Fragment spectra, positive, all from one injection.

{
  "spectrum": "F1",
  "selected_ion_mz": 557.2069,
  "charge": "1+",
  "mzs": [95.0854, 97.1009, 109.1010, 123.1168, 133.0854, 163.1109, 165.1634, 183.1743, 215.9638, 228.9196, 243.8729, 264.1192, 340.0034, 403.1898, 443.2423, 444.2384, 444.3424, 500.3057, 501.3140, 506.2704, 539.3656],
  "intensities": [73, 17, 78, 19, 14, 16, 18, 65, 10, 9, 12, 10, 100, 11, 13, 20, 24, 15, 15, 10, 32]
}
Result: Low-mass fragments fit 165.1634 C12H21+, 123.1168 C9H15+, 109.1010 C8H13+, 97.1009 C7H13+, 95.0854 C7H11+. Elutes at 1996 s.

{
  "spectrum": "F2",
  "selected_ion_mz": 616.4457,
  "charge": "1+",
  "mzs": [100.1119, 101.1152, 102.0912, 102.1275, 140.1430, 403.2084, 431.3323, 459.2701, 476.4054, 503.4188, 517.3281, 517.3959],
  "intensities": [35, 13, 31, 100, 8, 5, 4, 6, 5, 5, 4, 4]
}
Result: Low-mass fragments fit 140.1430 C9H18N+, 102.1275 C6H16N+, 100.1119 C6H14N+. Elutes at 1999 s.

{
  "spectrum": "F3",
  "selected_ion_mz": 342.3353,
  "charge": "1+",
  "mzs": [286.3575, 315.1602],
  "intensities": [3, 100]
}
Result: Ion formula probably C21H44NO2+. Much of the strong signal is not assigned to this ion. Elutes at 2001 s.

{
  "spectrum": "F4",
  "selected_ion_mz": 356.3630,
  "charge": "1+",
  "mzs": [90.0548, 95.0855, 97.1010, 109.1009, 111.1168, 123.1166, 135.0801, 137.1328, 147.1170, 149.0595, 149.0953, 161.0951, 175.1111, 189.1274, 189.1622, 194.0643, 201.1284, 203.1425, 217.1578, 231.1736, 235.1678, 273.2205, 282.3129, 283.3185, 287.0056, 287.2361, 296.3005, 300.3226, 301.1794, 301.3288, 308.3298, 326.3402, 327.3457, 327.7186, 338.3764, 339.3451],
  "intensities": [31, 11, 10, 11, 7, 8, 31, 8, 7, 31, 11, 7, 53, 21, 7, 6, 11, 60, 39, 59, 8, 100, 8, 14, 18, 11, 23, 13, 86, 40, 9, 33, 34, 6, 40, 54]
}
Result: Low-mass fragments fit 147.1170 C11H15+, 137.1328 C10H17+, 123.1166 C9H15+, 111.1168 C8H15+, 109.1009 C8H13+, 97.1010 C7H13+, 95.0855 C7H11+, 90.0548 C3H8NO2+. Elutes at 2002 s.

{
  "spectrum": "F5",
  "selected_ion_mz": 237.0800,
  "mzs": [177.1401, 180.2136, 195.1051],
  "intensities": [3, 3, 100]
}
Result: Ion formula probably C10H13N4OS+. This scan alone may not settle the call. Much of the strong signal is not assigned to this ion. Elutes at 2004 s.

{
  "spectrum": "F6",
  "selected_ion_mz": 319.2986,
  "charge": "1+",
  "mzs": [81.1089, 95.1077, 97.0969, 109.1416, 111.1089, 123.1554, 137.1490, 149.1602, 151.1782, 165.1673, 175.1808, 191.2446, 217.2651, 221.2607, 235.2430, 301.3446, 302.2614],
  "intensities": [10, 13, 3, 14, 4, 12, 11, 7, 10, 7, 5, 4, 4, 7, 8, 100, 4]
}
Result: The ion is C22H39O+. This scan alone may not settle the call. Much of the strong signal is not assigned to this ion. Elutes at 2006 s.

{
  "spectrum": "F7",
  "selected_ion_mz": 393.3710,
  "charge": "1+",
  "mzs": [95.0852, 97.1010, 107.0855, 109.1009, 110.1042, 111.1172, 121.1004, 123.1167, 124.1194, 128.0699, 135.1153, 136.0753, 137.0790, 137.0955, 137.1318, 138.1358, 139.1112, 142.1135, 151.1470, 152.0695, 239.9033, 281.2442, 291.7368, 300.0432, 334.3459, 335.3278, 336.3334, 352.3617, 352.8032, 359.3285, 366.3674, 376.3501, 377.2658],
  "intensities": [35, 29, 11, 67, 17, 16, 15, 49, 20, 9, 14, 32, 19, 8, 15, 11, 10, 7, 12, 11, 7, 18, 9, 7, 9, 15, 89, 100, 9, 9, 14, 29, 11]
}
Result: Ion formula probably C26H49O2+. Elutes at 2010 s.

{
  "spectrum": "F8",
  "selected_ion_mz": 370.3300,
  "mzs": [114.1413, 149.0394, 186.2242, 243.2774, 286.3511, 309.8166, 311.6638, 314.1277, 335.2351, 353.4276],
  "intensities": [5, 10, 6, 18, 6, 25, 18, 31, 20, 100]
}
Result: Ion formula probably C22H44NO3+. Much of the strong signal is not assigned to this ion. Elutes at 2017 s.

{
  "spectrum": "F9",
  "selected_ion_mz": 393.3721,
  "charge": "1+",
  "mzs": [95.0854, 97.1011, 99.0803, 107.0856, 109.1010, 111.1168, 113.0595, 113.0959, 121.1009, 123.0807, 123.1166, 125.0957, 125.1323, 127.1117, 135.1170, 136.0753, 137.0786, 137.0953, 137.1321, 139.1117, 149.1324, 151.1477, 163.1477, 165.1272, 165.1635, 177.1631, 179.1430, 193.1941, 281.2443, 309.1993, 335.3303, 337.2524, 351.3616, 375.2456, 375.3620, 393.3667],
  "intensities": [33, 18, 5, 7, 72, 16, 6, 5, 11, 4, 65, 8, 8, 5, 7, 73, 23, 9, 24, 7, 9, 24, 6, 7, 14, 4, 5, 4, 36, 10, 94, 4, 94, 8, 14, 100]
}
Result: Neutral losses: H2O to 375.3620, C2H2O to 351.3616. Low-mass fragments fit 165.1635 C12H21+, 163.1477 C12H19+, 151.1477 C11H19+, 149.1324 C11H17+, 137.1321 C10H17+, 135.1170 C10H15+, 125.1323 C9H17+, 123.1166 C9H15+, 121.1009 C9H13+, 111.1168 C8H15+, 109.1010 C8H13+, 107.0856 C8H11+, 97.1011 C7H13+, 95.0854 C7H11+. Elutes at 2017 s.

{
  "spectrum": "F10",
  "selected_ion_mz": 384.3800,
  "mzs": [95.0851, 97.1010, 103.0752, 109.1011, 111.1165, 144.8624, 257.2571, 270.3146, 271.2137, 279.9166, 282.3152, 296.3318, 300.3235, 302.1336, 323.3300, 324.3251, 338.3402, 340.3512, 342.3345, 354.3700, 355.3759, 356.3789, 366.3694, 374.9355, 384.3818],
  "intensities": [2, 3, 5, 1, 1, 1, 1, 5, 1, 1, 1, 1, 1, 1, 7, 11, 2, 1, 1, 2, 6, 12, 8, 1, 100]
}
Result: Neutral losses: H2O to 366.3694, CH2O to 354.3700, C3H6 to 342.3345, C2H6O to 338.3402. Low-mass fragments fit 111.1165 C8H15+, 109.1011 C8H13+, 97.1010 C7H13+, 95.0851 C7H11+. Elutes at 2018 s.

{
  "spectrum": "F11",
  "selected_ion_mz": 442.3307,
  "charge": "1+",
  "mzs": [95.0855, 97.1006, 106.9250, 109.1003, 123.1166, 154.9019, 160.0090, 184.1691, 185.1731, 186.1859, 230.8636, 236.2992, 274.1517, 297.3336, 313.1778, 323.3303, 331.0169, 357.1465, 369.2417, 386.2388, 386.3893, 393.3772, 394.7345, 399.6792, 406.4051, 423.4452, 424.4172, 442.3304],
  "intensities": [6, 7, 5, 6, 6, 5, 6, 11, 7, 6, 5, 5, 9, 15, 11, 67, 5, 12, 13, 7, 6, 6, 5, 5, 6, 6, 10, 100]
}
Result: Low-mass fragments fit 123.1166 C9H15+, 109.1003 C8H13+, 97.1006 C7H13+, 95.0855 C7H11+. Ranked ion formulas (unconfirmed): C28H44NO3+ (score 0.21, explains 50%). Elutes at 2018 s.

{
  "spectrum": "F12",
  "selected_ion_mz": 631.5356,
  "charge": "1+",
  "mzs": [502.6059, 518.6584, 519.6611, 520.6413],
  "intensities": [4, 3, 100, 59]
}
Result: Reads as inorganic or metal-containing ion. This scan alone may not settle the call. Confidence 0.77. Elutes at 2020 s.

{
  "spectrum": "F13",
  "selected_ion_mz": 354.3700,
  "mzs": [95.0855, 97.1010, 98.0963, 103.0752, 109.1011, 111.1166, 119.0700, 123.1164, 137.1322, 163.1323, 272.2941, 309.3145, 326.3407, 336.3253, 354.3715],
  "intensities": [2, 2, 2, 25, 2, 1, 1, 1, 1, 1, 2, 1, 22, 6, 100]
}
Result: Ion formula probably C23H48NO+. This scan alone may not settle the call. Elutes at 2021 s.

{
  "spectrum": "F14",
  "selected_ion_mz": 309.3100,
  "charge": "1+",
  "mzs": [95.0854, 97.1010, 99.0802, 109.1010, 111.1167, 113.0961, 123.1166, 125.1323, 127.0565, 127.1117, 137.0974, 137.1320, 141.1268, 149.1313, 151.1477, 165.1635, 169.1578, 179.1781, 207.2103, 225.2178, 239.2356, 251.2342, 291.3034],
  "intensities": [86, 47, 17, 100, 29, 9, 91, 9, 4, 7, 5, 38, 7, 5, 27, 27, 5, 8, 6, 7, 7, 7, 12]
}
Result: Low-mass fragments fit 109.1010 C8H13+, 97.1010 C7H13+, 95.0854 C7H11+. Elutes at 2023 s.

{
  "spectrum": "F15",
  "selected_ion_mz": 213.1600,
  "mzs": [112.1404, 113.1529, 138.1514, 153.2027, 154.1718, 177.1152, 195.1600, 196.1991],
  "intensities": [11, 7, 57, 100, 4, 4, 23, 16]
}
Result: The ion is C11H21N2O2+. This scan alone may not settle the call. Much of the strong signal is not assigned to this ion. Elutes at 2028 s.

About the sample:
Organism or sample type: Homo sapiens
Acquired on: LTQ Orbitrap Velos
Preparation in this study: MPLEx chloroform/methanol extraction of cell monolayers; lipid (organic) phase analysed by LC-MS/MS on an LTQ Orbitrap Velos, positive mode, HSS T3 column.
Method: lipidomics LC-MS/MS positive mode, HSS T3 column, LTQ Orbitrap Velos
Treatment: mock infection
Material: primary human airway epithelial cells
Time: 0 h
Dataset: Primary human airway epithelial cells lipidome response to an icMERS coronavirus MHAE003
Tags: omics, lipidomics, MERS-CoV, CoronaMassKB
